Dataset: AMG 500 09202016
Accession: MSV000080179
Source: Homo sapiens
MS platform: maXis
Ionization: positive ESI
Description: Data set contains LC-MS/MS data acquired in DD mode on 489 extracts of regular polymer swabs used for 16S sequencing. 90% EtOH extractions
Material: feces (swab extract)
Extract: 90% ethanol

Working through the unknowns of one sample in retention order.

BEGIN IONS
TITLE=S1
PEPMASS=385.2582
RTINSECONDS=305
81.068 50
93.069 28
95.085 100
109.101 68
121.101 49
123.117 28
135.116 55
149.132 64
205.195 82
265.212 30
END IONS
C21H37O6+; most likely C21H36O6 as [M+H]+. No structure assigned.
Fragment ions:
m/z 205.195 C15H25+
m/z 149.132 C11H17+
m/z 135.116 C10H15+
m/z 123.117 C9H15+
m/z 121.101 C9H13+
m/z 109.101 C8H13+
m/z 95.085 C7H11+
m/z 93.069 C7H9+

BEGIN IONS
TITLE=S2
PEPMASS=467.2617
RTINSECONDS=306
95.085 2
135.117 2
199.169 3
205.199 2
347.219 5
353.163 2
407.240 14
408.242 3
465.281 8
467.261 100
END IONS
C23H40NaO8+; most likely C23H40O8 as [M+Na]+. No structure assigned. A better scan would help confirm this.
Fragment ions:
m/z 467.261 C23H40NaO8+ (precursor)
m/z 347.219 C19H32NaO4+
m/z 95.085 C7H11+

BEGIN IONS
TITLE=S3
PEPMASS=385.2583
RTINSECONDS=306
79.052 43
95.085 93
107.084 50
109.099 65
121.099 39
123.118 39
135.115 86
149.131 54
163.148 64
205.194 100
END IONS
C21H37O6+; most likely C21H36O6 as [M+H]+. No structure assigned.

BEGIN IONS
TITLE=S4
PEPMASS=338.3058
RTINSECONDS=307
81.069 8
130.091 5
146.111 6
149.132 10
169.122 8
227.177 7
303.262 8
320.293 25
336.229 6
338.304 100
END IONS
The ion is C21H40NO2+.

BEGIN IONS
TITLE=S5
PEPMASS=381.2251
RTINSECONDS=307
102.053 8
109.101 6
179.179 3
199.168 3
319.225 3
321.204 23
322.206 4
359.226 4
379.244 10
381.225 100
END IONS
Best ion formula, uncertain: C19H34NaO6+.
Fragment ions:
m/z 381.225 C19H34NaO6+ (precursor)
m/z 321.204 C19H29O4+ loss of H5NaO2
m/z 199.168 C12H23O2+
m/z 179.179 C13H23+
m/z 109.101 C8H13+

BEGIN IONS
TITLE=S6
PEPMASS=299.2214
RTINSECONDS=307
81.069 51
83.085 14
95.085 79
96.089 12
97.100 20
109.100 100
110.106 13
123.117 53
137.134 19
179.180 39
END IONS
Best ion formula, uncertain: C17H31O4+. A better scan would help confirm this.
Fragment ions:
m/z 123.117 C9H15+
m/z 109.100 C8H13+
m/z 97.100 C7H13+
m/z 95.085 C7H11+
m/z 83.085 C6H11+
m/z 81.069 C6H9+

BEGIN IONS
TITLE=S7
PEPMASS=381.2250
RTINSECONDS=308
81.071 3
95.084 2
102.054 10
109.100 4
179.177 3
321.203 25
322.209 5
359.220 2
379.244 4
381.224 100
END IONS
Best ion formula, uncertain: C19H34NaO6+.
Fragment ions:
m/z 381.224 C19H34NaO6+ (precursor)
m/z 321.203 C19H29O4+ loss of H5NaO2
m/z 109.100 C8H13+

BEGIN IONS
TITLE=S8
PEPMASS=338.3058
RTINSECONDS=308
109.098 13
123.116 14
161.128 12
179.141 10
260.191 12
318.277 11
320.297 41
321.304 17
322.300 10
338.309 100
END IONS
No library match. Formula: undetermined. By mass alone: 123.116 C9H15+.

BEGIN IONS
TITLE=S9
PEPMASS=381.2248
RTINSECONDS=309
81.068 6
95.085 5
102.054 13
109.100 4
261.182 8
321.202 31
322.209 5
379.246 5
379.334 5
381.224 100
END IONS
Best ion formula, uncertain: C19H34NaO6+.
Fragment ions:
m/z 381.224 C19H34NaO6+ (precursor)
m/z 321.202 C17H30NaO4+ loss of C2H4O2
m/z 261.182 C15H26NaO2+
m/z 109.100 C8H13+
m/z 95.085 C7H11+

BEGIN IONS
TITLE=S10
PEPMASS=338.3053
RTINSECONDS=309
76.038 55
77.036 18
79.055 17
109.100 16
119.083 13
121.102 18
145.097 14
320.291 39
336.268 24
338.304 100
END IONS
The ion is C21H40NO2+.

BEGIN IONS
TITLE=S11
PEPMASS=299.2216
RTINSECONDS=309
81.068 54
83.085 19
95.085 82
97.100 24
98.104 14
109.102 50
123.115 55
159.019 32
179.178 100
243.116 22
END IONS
The ion is C17H31O4+. A better scan would help confirm this.
Fragment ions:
m/z 179.178 C13H23+
m/z 109.102 C8H13+
m/z 97.100 C7H13+
m/z 95.085 C7H11+
m/z 83.085 C6H11+

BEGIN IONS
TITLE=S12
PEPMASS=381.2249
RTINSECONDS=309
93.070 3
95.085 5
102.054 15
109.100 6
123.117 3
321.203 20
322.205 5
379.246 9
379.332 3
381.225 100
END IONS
Best ion formula, uncertain: C19H34NaO6+.
Fragment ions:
m/z 381.225 C19H34NaO6+ (precursor)
m/z 321.203 C17H30NaO4+ loss of C2H4O2
m/z 109.100 C8H13+
m/z 95.085 C7H11+
m/z 93.070 C7H9+

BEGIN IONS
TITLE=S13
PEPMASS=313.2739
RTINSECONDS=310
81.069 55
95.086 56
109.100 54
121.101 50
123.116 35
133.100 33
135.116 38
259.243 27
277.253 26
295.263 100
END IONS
The ion is C19H37O3+.
Fragment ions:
m/z 135.116 C10H15+
m/z 133.100 C10H13+
m/z 123.116 C9H15+
m/z 121.101 C9H13+
m/z 109.100 C8H13+
m/z 95.086 C7H11+
m/z 81.069 C6H9+

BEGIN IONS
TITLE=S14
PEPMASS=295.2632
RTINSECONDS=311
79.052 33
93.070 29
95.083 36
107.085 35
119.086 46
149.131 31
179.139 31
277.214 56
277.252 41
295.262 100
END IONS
Best ion formula, uncertain: C19H35O2+. Some main peaks are unassigned, so the spectrum may be mixed.

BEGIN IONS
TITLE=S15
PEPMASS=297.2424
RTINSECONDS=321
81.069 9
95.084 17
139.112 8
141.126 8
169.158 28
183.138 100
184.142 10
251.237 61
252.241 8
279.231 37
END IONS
C18H33O3+; most likely C18H32O3 as [M+H]+. No structure assigned.
Fragment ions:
m/z 279.231 C18H31O2+ loss of H2O
m/z 183.138 C11H19O2+
m/z 169.158 C11H21O+
m/z 141.126 C9H17O+
m/z 95.084 C7H11+
m/z 81.069 C6H9+

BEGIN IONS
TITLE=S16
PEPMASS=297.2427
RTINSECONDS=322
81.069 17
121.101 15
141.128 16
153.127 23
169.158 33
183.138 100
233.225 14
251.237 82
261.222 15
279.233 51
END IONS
C18H33O3+; most likely C18H32O3 as [M+H]+. No structure assigned.
Fragment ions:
m/z 233.225 C17H29+ loss of CH2O2 + H2O
m/z 183.138 C11H19O2+
m/z 169.158 C11H21O+
m/z 153.127 C10H17O+
m/z 121.101 C9H13+
m/z 81.069 C6H9+

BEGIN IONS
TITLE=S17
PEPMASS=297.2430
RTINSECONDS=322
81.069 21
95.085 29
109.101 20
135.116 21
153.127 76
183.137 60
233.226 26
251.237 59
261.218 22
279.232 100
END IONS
C18H33O3+; most likely C18H32O3 as [M+H]+. No structure assigned.
Fragment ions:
m/z 233.226 C17H29+ loss of CH2O2 + H2O
m/z 183.137 C11H19O2+
m/z 153.127 C10H17O+
m/z 135.116 C10H15+
m/z 109.101 C8H13+
m/z 95.085 C7H11+
m/z 81.069 C6H9+

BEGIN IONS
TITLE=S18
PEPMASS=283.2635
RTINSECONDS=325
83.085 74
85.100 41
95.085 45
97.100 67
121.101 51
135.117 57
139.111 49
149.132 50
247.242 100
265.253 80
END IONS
The ion is C18H35O2+.
Fragment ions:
m/z 149.132 C11H17+
m/z 139.111 C9H15O+
m/z 135.117 C10H15+
m/z 121.101 C9H13+
m/z 97.100 C7H13+
m/z 95.085 C7H11+
m/z 85.100 C6H13+
m/z 83.085 C6H11+

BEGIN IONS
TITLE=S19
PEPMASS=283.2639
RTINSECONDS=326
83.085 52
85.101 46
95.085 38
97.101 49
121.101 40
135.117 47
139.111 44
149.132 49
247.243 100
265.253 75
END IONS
The ion is C18H35O2+.
Fragment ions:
m/z 149.132 C11H17+
m/z 139.111 C9H15O+
m/z 135.117 C10H15+
m/z 121.101 C9H13+
m/z 97.101 C7H13+
m/z 95.085 C7H11+
m/z 85.101 C6H13+
m/z 83.085 C6H11+

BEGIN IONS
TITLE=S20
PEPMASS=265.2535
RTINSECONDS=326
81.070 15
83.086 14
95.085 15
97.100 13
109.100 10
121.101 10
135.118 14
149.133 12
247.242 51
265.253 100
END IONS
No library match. Formula: undetermined. Precursor loses H2O to 247.242. By mass alone: 121.101 C9H13+, 97.100 C7H13+, 95.085 C7H11+, 83.086 C6H11+, 81.070 C6H9+.

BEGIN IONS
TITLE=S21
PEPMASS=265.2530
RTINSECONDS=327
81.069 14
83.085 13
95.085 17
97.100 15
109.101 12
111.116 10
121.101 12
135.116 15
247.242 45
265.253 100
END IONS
The ion is C18H33O+. Class: Fatty Acyls.
Fragment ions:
m/z 265.253 C18H33O+ (precursor)
m/z 135.116 C10H15+
m/z 121.101 C9H13+
m/z 111.116 C8H15+
m/z 109.101 C8H13+
m/z 97.100 C7H13+
m/z 95.085 C7H11+
m/z 83.085 C6H11+
m/z 81.069 C6H9+

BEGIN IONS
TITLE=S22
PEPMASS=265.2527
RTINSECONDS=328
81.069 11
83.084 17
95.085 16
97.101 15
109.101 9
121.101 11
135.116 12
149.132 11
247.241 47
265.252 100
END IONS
The ion is C18H33O+.
Fragment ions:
m/z 265.252 C18H33O+ (precursor)
m/z 247.241 C18H31+ loss of H2O
m/z 149.132 C11H17+
m/z 135.116 C10H15+
m/z 121.101 C9H13+
m/z 109.101 C8H13+
m/z 97.101 C7H13+
m/z 95.085 C7H11+
m/z 83.084 C6H11+
m/z 81.069 C6H9+

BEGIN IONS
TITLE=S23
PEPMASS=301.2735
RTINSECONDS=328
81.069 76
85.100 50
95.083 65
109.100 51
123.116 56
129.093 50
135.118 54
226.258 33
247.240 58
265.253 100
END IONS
Best ion formula, uncertain: C18H37O3+.

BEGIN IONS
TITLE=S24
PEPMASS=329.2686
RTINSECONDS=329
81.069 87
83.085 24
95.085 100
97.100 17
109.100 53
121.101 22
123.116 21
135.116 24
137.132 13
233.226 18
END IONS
Tentatively Avocadene 1-acetate, C=CCCCCCCCCCCCC(O)CC(O)COC(C)=O or a related isomer (C19H36O4, [M+H]+).
Chance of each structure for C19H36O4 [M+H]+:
0.67 Avocadene 1-acetate, C=CCCCCCCCCCCCC(O)CC(O)COC(C)=O
0.07 [(3R,5R)-1,3-dihydroxyheptadec-16-en-5-yl] acetate, C=CCCCCCCCCCCC(CC(O)CCO)OC(C)=O
0.05 3,5-dihydroxyheptadec-16-enyl acetate, C=CCCCCCCCCCCC(O)CC(O)CCOC(C)=O
0.04 1,5-dihydroxyheptadec-16-en-3-yl acetate, C=CCCCCCCCCCCC(O)CC(CCO)OC(C)=O
0.17 not listed
Fragment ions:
m/z 233.226 C17H29+ loss of C2H8O4
m/z 137.132 C10H17+
m/z 135.116 C10H15+
m/z 123.116 C9H15+
m/z 121.101 C9H13+
m/z 97.100 C7H13+
m/z 95.085 C7H11+
m/z 83.085 C6H11+
m/z 81.069 C6H9+

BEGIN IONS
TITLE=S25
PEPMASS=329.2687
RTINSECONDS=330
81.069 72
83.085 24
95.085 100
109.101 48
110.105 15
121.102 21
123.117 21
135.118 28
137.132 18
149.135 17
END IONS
Tentatively Avocadene 1-acetate, C=CCCCCCCCCCCCC(O)CC(O)COC(C)=O or a related isomer (C19H36O4, [M+H]+).
Chance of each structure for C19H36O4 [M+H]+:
0.65 Avocadene 1-acetate, C=CCCCCCCCCCCCC(O)CC(O)COC(C)=O
0.07 [(3R,5R)-1,3-dihydroxyheptadec-16-en-5-yl] acetate, C=CCCCCCCCCCCC(CC(O)CCO)OC(C)=O
0.05 3,5-dihydroxyheptadec-16-enyl acetate, C=CCCCCCCCCCCC(O)CC(O)CCOC(C)=O
0.04 1,5-dihydroxyheptadec-16-en-3-yl acetate, C=CCCCCCCCCCCC(O)CC(CCO)OC(C)=O
0.19 not listed
Fragment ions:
m/z 137.132 C10H17+
m/z 109.101 C8H13+
m/z 95.085 C7H11+
m/z 83.085 C6H11+
m/z 81.069 C6H9+

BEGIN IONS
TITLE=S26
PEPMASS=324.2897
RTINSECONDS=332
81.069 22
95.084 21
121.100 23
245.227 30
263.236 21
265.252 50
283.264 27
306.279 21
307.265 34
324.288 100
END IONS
The ion is C20H38NO2+.

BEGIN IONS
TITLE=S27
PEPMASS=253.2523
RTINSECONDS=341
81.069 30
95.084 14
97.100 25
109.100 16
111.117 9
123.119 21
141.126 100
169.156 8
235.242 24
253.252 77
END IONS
Best ion formula, uncertain: C17H33O+. Possibly formed in the source.
Fragment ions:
m/z 253.252 C17H33O+ (precursor)
m/z 235.242 C17H31+ loss of H2O
m/z 141.126 C9H17O+
m/z 111.117 C8H15+
m/z 109.100 C8H13+
m/z 97.100 C7H13+
m/z 95.084 C7H11+
m/z 81.069 C6H9+

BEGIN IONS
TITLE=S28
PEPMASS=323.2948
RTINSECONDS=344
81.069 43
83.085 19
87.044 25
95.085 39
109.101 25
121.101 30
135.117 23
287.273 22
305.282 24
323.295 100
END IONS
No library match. Formula candidates: C21H39O2+ (score 0.90, explains 59%). If right, neutral C21H38O2, [M+H]+. If C21H39O2+: fragments: 305.282 C21H37O+, 135.117 C10H15+, 121.101 C9H13+, 109.101 C8H13+, 95.085 C7H11+, 87.044 C4H7O2+, 83.085 C6H11+, 81.069 C6H9+. Precursor loses H2O to 305.282, 2 H2O to 287.273.

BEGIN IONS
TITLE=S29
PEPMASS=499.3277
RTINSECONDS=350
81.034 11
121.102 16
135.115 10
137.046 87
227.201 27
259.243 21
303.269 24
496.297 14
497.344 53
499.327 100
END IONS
Best ion formula, uncertain: C28H43N4O4+. This spectrum alone may not be enough to confirm it.

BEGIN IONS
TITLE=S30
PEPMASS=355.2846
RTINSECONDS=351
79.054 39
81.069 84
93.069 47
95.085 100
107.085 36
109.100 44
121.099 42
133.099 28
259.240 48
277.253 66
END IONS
C21H39O4+; most likely C21H38O4 as [M+H]+. No structure assigned.
